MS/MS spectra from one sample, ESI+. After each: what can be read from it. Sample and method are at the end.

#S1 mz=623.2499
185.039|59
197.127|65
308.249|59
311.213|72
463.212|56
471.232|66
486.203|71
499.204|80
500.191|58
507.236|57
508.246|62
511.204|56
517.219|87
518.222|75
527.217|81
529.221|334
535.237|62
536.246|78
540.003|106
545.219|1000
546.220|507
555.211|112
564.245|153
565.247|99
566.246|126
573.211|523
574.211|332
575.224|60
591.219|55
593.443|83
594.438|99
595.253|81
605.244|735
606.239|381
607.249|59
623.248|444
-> Ion C35H35N4O7+, likely [M+H]+ of C35H34N4O7; structure open. Elutes at 447 s.

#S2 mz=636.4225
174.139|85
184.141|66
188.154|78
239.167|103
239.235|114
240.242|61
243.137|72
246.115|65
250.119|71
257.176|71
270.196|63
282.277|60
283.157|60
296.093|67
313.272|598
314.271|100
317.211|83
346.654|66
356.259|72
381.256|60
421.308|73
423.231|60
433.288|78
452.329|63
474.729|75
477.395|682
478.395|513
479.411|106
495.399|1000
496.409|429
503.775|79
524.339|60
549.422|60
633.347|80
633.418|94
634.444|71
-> Best ion formula, uncertain: C32H63NO9P+. This scan alone may not settle the call. Elutes at 449 s.

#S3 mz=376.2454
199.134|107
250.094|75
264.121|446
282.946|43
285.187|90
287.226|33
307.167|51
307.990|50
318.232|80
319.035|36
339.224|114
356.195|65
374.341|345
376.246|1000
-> Best ion formula, uncertain: C20H35NNaO4+. This scan alone may not settle the call. Elutes at 450 s.

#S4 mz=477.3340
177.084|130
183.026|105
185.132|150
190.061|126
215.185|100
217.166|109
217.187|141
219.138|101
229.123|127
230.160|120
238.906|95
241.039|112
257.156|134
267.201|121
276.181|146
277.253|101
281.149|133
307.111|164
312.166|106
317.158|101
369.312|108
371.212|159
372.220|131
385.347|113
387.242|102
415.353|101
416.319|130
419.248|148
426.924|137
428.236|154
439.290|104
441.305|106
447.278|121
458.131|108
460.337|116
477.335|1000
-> Composition C30H46NaO3+; not identified further. Another ion of the same compound would help confirm this. Some main peaks are unassigned, so the spectrum may be mixed. Elutes at 458 s.

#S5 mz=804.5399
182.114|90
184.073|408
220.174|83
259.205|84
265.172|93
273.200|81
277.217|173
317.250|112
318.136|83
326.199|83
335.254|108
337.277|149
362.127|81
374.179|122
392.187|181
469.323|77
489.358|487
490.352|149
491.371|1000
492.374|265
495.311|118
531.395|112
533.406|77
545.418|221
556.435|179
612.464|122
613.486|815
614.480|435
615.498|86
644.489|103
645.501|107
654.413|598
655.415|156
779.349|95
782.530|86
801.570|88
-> Best ion formula, uncertain: C42H79NO11P+. This scan alone may not settle the call. Elutes at 460 s.
Assigned peaks: 184.073 C5H15NO4P+; 259.205 C18H27O+; 277.217 C18H29O2+; 337.277 C24H35N+•; 392.187 C24H26NO4+; 489.358 C30H49O5+; 490.352 C29H48NO5+; 491.371 C30H51O5+; 495.311 C27H46NO5P+•; 545.418 C34H57O5+; 556.435 C28H63NO7P+; 612.464 C39H65O3P+•; 614.480 C39H67O3P+•; 615.498 C39H67O5+; 644.489 C39H66NO6+; 645.501 C40H70O4P+

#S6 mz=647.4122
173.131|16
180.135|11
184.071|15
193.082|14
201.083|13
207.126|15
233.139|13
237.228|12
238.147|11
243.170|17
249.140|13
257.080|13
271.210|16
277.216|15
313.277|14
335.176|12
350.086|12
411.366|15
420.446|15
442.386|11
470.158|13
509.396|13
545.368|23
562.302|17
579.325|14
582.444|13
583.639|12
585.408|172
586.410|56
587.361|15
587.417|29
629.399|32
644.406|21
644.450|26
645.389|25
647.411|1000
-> Composition C35H60NaO9+; not identified further. Another ion of the same compound would help confirm this. Elutes at 462 s.

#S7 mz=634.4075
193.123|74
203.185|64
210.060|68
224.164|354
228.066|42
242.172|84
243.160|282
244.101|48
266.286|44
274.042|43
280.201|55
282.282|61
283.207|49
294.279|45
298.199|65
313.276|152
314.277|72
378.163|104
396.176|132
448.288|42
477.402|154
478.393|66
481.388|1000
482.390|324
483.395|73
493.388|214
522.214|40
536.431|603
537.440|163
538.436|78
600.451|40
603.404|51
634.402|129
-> Best ion formula, uncertain: C32H61NO9P+. Elutes at 471 s.
Assigned peaks: 224.164 C13H22NO2+; 228.066 C13H10NO3+; 243.160 C13H23O4+; 294.279 C19H36NO+; 313.276 C22H35N+•; 396.176 C16H31NO8P+; 481.388 C29H53O5+; 493.388 C30H53O5+; 536.431 C32H58NO5+ (H3PO4 lost); 537.440 C32H59NO5+•; 634.402 precursor

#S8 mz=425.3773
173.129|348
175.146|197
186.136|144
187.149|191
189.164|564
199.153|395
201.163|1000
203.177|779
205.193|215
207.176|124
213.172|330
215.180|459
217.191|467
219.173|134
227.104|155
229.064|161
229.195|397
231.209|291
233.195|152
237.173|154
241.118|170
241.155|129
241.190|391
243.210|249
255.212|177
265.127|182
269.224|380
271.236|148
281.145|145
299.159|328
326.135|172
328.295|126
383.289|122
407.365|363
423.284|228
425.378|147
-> Composition C30H49O+; not identified further. Some main peaks are unassigned, so the spectrum may be mixed. Elutes at 476 s.

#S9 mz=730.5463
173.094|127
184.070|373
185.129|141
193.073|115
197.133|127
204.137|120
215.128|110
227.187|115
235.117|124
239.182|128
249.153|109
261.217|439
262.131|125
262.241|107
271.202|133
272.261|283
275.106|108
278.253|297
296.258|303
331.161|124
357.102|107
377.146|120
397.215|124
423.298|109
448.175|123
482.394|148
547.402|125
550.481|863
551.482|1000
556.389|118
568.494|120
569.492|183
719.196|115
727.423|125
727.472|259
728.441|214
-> Neutral losses: C6H10O5 to 568.494, C6H12O6 to 550.481. Elutes at 488 s.

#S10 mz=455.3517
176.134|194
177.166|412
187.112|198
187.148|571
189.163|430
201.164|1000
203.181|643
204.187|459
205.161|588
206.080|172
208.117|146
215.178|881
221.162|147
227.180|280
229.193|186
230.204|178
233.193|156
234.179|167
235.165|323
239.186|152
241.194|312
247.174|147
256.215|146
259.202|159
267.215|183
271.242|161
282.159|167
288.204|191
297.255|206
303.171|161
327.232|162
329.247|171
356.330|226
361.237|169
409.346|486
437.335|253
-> Composition C30H47O3+; not identified further. Elutes at 493 s.

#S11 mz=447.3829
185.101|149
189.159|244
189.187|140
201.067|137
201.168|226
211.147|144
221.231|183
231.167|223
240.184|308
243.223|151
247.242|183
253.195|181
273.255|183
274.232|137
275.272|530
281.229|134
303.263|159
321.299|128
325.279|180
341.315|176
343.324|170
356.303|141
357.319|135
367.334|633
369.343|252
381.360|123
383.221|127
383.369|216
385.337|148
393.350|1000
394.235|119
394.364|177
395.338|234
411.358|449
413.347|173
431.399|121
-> Composition C29H51O3+; not identified further. Some main peaks are unassigned, so the spectrum may be mixed. Elutes at 495 s.

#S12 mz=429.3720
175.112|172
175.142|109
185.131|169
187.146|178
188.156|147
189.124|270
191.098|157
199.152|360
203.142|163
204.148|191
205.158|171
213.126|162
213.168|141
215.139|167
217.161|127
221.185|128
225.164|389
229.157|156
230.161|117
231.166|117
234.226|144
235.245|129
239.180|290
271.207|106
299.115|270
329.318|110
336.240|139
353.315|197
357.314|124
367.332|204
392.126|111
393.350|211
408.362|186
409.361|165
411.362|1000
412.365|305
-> Composition C29H49O2+; not identified further. Some main peaks are unassigned, so the spectrum may be mixed. Elutes at 498 s.

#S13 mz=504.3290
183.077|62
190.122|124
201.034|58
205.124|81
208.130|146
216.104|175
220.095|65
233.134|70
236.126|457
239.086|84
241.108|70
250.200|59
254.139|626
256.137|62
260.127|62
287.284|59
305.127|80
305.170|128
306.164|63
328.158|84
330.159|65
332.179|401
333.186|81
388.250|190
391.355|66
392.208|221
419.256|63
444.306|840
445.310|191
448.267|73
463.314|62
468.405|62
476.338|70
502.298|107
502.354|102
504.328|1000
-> Ion C27H47NNaO6+, likely [M+Na]+ of C27H47NO6; structure open. This scan alone may not settle the call. Elutes at 501 s.
Assigned peaks: 183.077 C11H12NaO+; 190.122 C12H16NO+; 208.130 C10H19NNaO2+; 220.095 C10H15NNaO3+; 236.126 C11H19NNaO3+; 241.108 C12H17O5+; 254.139 C13H20NO4+; 260.127 C15H18NO3+; 391.355 C26H47O2+; 444.306 C25H43NNaO4+ (C2H4O2 lost); 448.267 C23H39NNaO6+ (C4H8 lost); 504.328 precursor

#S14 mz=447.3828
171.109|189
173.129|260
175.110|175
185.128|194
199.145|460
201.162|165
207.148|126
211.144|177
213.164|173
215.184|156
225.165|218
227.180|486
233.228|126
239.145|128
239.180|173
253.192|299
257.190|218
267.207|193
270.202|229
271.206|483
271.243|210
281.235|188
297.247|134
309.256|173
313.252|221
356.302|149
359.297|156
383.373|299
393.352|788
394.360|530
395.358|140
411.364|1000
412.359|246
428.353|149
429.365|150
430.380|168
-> Best ion formula, uncertain: C29H51O3+. Some main peaks are unassigned, so the spectrum may be mixed. Elutes at 505 s.

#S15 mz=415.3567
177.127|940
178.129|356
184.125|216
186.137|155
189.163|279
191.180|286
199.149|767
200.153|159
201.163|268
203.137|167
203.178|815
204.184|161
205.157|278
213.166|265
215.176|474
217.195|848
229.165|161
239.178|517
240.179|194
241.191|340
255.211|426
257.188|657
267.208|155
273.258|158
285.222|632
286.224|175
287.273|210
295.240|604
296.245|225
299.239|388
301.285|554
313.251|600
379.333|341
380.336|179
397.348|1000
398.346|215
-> Ion C28H47O2+, likely [M+H]+ of C28H46O2; structure open. Elutes at 505 s.

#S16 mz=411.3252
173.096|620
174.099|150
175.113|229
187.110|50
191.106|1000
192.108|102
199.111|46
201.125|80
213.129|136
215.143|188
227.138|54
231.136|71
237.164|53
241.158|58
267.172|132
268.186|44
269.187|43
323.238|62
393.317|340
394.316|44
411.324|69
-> Composition C28H43O2+; not identified further. This scan alone may not settle the call. Elutes at 510 s.
Assigned peaks: 173.096 C12H13O+; 191.106 C12H15O2+; 199.111 C14H15O+; 215.143 C15H19O+; 237.164 C18H21+; 241.158 C17H21O+; 411.324 precursor
Ranked candidates: Ergosterol peroxide, CC(C)C(C)C=CC(C)C1CCC2C1(C)CCC1C23C=CC2(CC(O)CCC12C)OO3 as [M+H-H2O]+: 0.21; cyathisterone, CC(C)C(C)C=CC(C)C1CCC2C3=CC(=O)C4CC(=O)CCC4(C)C3CCC21C as [M+H]+: 0.09; (6alpha,22E)-6-Hydroxy-4,7,22-ergostatrien-3-one, CC(C)C(C)C=CC(C)C1CCC2C3=CC(O)C4=CC(=O)CCC4(C)C3CCC21C as [M+H]+: 0.05; not listed: 0.65

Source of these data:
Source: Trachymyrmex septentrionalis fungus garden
Instrument: maXis
Sample metadata: material: fungus garden; method: C18 reversed phase, ESI, maXis Q-TOF; extract: dichloromethane/methanol
Data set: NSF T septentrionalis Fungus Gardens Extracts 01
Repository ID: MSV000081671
